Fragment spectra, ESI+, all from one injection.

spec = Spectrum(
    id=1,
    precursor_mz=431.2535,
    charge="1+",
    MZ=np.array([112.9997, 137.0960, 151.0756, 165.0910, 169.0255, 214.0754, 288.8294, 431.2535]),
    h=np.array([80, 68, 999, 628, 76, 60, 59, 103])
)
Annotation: Best ion formula, uncertain: C24H35N2O5+. Observed at 7.4 min.
Assigned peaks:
- 431.2535 precursor
- 165.0910 C10H13O2+
- 151.0756 C9H11O2+
- 137.0960 C9H13O+
Candidates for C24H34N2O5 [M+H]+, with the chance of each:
- COc1ccc(CCN(C)CCCNC(=O)Cc2ccc(OC)c(OC)c2)cc1OC, p=5%
- COc1ccc(CN2CCN(Cc3ccc(OC)c(OC)c3)C(CCO)C2)cc1OC (in silico), p=5%
- not listed, p=90%

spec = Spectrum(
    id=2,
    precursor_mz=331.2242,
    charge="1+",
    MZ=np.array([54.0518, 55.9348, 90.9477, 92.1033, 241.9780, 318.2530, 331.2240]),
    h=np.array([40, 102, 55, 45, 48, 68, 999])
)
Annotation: Best ion formula, uncertain: C19H32NaO3+. This ion alone may not settle the call. Observed at 7.4 min.

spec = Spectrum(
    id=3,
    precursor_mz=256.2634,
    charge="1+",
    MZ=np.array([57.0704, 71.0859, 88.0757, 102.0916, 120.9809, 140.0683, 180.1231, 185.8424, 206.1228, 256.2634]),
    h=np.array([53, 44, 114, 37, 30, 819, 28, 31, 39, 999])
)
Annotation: Likely formula C16H33NO ([M+H]+, ion C16H34NO+). Observed at 7.5 min.

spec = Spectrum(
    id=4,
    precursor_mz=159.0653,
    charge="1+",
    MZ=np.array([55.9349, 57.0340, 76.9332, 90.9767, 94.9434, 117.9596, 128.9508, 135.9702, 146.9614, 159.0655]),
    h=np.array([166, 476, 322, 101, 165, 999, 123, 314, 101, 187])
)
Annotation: Likely formula C7H10O4 ([M+H]+, ion C7H11O4+). Observed at 7.5 min.

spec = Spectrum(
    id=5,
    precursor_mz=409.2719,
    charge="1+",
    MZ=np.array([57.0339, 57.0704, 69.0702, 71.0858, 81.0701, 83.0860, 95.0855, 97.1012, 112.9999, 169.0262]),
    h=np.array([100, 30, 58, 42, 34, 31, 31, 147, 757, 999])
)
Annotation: Likely formula C20H41O6P ([M+H]+, ion C20H42O6P+). Observed at 7.5 min.
Assigned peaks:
- 169.0262 C4H10O5P+
- 112.9999 CH6O4P+
- 97.1012 C7H13+
- 71.0858 C5H11+
- 69.0702 C5H9+
- 57.0339 C3H5O+
Candidates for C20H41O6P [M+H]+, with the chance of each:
- CCCCCCCCCCCCCCCC1OCC(COP(=O)(O)OC)O1 (in silico), p=19%
- not listed, p=81%

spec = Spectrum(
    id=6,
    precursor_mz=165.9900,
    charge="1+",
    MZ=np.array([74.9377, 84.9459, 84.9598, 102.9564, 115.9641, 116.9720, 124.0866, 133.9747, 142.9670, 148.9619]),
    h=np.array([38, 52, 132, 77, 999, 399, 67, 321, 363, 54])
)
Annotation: Reads as inorganic or metal-containing ion. Observed at 7.5 min.

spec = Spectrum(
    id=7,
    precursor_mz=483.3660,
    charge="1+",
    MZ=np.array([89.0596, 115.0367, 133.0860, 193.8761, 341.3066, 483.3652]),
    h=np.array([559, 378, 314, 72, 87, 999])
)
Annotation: Likely formula C26H52O6 ([M+Na]+, ion C26H52NaO6+). This scan alone may not settle the call. Observed at 7.6 min.
Assigned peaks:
- 483.3652 precursor
- 341.3066 C21H41O3+ (C5H11NaO3 lost)
- 115.0367 C3H8NaO3+

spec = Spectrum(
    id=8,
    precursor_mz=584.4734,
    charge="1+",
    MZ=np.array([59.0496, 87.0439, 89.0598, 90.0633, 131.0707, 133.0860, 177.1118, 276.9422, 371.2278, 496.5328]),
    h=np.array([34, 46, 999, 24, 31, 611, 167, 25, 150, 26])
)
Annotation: Tentatively CCCCCCCCCCCCCCOCCOCCOCCOCCOCCOCCOCCOCCO or a related isomer (C30H62O9, [M+NH4]+). Likely class: Organooxygen compounds. Observed at 7.6 min.
Assigned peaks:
- 371.2278 C16H35O9+
- 177.1118 C8H17O4+
- 133.0860 C6H13O3+
- 89.0598 C4H9O2+
- 87.0439 C4H7O2+
Candidates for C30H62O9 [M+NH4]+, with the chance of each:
- CCCCCCCCCCCCCCOCCOCCOCCOCCOCCOCCOCCOCCO, p=60%
- not listed, p=40%

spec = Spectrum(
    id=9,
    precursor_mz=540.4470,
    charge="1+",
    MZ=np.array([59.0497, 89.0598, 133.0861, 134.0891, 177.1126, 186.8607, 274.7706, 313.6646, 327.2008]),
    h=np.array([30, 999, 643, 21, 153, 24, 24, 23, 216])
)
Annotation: Tentatively CCCCCCCCCCCCCCOCCOCCOCCOCCOCCOCCOCCO or a related isomer (C28H58O8, [M+NH4]+). Likely class: Organooxygen compounds. Observed at 7.6 min.
Assigned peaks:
- 327.2008 C14H31O8+
Candidates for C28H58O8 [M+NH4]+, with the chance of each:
- CCCCCCCCCCCCCCOCCOCCOCCOCCOCCOCCOCCO, p=60%
- not listed, p=40%

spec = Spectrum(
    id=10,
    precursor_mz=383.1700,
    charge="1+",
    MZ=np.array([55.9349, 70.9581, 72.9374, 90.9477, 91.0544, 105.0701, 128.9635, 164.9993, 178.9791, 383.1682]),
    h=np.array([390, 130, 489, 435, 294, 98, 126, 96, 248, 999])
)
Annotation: Reads as iron adduct ion (FeC13H33N3O6+). Observed at 7.6 min.

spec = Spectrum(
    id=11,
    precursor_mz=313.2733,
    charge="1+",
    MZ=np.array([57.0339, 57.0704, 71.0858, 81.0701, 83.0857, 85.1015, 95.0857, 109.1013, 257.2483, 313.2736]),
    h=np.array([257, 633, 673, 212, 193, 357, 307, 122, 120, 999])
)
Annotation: Probably MG 16:0, C19H38O4, as [M+H-H2O]+. Observed at 7.6 min.
Assigned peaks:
- 313.2736 precursor
- 257.2483 C16H33O2+ (C3H4O lost)
- 109.1013 C8H13+
- 95.0857 C7H11+
- 85.1015 C6H13+
- 83.0857 C6H11+
- 81.0701 C6H9+
- 71.0858 C5H11+
- 57.0704 C4H9+
- 57.0339 C3H5O+

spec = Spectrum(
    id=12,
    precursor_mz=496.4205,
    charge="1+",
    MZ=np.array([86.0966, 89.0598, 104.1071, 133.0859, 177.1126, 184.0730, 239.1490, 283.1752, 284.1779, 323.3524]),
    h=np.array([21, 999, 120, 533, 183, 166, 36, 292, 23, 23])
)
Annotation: Likely formula C26H54O7 ([M+NH4]+, ion C26H58NO7+). Likely class: Organooxygen compounds. Observed at 7.6 min.
Assigned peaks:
- 283.1752 C12H27O7+
Candidates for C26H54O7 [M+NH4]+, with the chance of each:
- 3,6,9,12,15,18-Hexaoxadotriacontan-1-ol, CCCCCCCCCCCCCCOCCOCCOCCOCCOCCOCCO, p=30%
- CCCCCCCCCCCCC(C)OCCOCCOCCOCCOCCOCCO (in silico), p=7%
- not listed, p=63%

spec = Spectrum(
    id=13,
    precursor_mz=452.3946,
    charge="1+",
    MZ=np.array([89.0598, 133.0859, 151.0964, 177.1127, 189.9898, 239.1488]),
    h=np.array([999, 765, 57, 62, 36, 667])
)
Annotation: Likely CCCCCCCCCCCCCCOCCOCCOCCOCCOCCO or a close isomer (C24H50O6, [M+NH4]+). Observed at 7.6 min.
Assigned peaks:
- 239.1488 C10H23O6+
- 151.0964 C6H15O4+
Candidates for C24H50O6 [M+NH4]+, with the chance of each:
- CCCCCCCCCCCCCCOCCOCCOCCOCCOCCO, p=75%
- not listed, p=25%

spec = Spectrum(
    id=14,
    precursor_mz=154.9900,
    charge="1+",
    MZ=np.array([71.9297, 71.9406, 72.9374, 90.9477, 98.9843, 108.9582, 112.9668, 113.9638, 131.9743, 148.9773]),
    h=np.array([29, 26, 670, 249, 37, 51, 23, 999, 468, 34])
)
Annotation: Reads as inorganic or metal-containing ion. Observed at 7.6 min.

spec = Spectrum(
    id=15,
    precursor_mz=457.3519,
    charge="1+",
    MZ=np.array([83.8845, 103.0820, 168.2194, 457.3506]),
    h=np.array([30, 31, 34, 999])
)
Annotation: Best ion formula, uncertain: C24H50NaO6+. This ion alone may not settle the call. Observed at 7.7 min.

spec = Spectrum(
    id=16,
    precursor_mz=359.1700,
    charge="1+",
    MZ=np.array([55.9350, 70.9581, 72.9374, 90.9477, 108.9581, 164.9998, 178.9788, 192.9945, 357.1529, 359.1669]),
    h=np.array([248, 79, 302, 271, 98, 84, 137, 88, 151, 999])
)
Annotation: Reads as iron adduct ion (FeC17H35O2S+). Observed at 7.7 min.

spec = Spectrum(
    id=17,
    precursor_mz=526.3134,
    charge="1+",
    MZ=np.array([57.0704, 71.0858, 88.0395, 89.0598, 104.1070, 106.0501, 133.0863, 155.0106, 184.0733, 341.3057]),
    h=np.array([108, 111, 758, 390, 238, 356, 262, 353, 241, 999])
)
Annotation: Tentatively the lipid LPS 18:0 (C24H48NO9P, [M+H]+). Observed at 7.7 min.
Assigned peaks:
- 341.3057 C21H41O3+ (C3H8NO6P lost)
- 184.0733 C5H15NO4P+
- 155.0106 C3H8O5P+
- 133.0863 C6H13O3+
- 106.0501 C3H8NO3+
- 104.1070 C5H14NO+
- 89.0598 C4H9O2+
- 88.0395 C3H6NO2+
- 71.0858 C5H11+
- 57.0704 C4H9+

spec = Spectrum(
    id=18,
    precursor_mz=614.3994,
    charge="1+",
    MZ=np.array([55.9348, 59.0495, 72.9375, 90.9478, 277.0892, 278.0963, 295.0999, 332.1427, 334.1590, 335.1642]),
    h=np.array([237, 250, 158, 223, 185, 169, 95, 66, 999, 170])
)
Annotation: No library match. No formula scored well. Fragments with one fitting formula: 59.0495 C3H7O+. Observed at 7.8 min.

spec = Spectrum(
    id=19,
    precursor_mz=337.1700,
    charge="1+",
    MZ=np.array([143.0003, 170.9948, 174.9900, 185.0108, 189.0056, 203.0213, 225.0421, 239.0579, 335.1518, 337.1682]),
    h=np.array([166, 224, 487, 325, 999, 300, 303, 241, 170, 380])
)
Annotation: Reads as nickel adduct ion (NiC15H35O2S+). Observed at 7.8 min.

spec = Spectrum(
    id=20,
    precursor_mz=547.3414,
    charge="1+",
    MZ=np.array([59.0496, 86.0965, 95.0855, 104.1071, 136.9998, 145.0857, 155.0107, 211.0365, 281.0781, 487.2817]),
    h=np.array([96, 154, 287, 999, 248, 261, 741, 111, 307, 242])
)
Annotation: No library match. No formula scored well. Fragments with one fitting formula: 104.1071 C5H14NO+, 95.0855 C7H11+, 86.0965 C5H12N+, 59.0496 C3H7O+. Observed at 7.8 min.

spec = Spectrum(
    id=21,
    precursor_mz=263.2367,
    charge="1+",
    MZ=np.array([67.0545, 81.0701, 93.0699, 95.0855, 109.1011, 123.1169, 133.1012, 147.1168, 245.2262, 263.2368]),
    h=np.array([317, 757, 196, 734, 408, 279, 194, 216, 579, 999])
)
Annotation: The ion is C18H31O+. Observed at 7.8 min.
Assigned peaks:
- 263.2368 precursor
- 245.2262 C18H29+ (H2O lost)
- 147.1168 C11H15+ (C7H16O lost)
- 133.1012 C10H13+ (C8H18O lost)
- 123.1169 C9H15+ (C9H16O lost)
- 109.1011 C8H13+ (C10H18O lost)
- 95.0855 C7H11+ (C11H20O lost)
- 93.0699 C7H9+ (C11H22O lost)
- 81.0701 C6H9+ (C12H22O lost)
- 67.0545 C5H7+ (C13H24O lost)

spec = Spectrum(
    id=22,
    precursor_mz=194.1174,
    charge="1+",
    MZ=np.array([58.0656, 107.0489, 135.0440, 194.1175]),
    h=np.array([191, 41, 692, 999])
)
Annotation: Tentatively (4-carboxyphenyl)methyl-trimethylazanium, C[N+](C)(C)Cc1ccc(C(=O)O)cc1 (C11H16NO2, [M]+). Observed at 7.8 min.
Assigned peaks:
- 194.1175 precursor
- 135.0440 C8H7O2+ (C3H9N lost)
- 107.0489 C7H7O+ (C4H9NO lost)
- 58.0656 C3H8N+ (C8H8O2 lost)
Candidates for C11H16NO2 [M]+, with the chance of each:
- (4-carboxyphenyl)methyl-trimethylazanium, C[N+](C)(C)Cc1ccc(C(=O)O)cc1, p=58%
- (3-carboxyphenyl)methyl-trimethylazanium, C[N+](C)(C)Cc1cccc(C(=O)O)c1, p=6%
- not listed, p=36%

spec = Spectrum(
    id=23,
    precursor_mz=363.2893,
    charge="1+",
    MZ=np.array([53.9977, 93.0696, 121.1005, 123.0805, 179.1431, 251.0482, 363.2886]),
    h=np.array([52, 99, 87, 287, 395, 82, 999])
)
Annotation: Best ion formula, uncertain: C23H39O3+. This scan alone may not settle the call. Observed at 7.9 min.
Assigned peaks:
- 363.2886 precursor
- 179.1431 C12H19O+ (C11H20O2 lost)
- 123.0805 C8H11O+
- 121.1005 C9H13+
- 93.0696 C7H9+

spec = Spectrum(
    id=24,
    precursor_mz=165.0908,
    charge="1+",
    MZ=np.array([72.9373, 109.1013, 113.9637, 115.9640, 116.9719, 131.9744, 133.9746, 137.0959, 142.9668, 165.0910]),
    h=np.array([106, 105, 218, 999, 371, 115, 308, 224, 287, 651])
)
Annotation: Best ion formula, uncertain: C10H13O2+. Some main peaks are unassigned, so the spectrum may be mixed. Observed at 7.9 min.

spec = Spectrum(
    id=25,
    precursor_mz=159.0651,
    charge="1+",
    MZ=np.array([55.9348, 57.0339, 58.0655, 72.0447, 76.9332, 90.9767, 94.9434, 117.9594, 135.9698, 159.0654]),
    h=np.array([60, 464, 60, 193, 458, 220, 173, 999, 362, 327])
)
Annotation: Best ion formula, uncertain: C7H11O4+. This scan alone may not settle the call. Observed at 8.0 min.

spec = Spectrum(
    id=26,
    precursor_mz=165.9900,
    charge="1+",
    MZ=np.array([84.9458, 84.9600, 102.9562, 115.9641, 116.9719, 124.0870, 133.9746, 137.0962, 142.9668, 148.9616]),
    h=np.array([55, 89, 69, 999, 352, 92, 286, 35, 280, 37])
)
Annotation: Reads as inorganic or metal-containing ion. Observed at 8.0 min.

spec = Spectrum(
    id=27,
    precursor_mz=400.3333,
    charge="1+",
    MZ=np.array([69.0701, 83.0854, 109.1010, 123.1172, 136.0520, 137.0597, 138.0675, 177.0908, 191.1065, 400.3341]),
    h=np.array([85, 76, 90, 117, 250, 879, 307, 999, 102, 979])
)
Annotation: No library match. Candidate ion formulas, none certain: C23H47NO2P+ (score 0.24, explains 88%). Fragments with one fitting formula: 123.1172 C9H15+, 109.1010 C8H13+, 83.0854 C6H11+, 69.0701 C5H9+. Observed at 8.1 min.

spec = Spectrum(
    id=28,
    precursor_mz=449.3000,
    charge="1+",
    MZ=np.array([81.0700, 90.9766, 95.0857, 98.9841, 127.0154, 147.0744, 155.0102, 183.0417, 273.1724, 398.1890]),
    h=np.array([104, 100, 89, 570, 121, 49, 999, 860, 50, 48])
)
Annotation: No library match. No formula scored well. Fragments with one fitting formula: 95.0857 C7H11+, 81.0700 C6H9+. Observed at 8.1 min.

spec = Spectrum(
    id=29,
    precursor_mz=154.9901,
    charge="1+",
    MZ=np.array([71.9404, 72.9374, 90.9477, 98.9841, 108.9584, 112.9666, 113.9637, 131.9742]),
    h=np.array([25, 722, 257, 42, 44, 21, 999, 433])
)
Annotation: Reads as inorganic or metal-containing ion. Observed at 8.2 min.

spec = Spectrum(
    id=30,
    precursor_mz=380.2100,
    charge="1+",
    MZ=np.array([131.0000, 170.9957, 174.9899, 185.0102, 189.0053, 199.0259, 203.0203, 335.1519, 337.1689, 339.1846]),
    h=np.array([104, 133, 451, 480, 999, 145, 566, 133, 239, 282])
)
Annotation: Reads as metal adduct ion. Observed at 8.2 min.

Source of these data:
Species: Mus musculus
Instrument: Q Exactive
Extract: methanol-water (1:1)
Method: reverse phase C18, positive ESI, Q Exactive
Title: ABX 3D Mouse Plates 1-16
MassIVE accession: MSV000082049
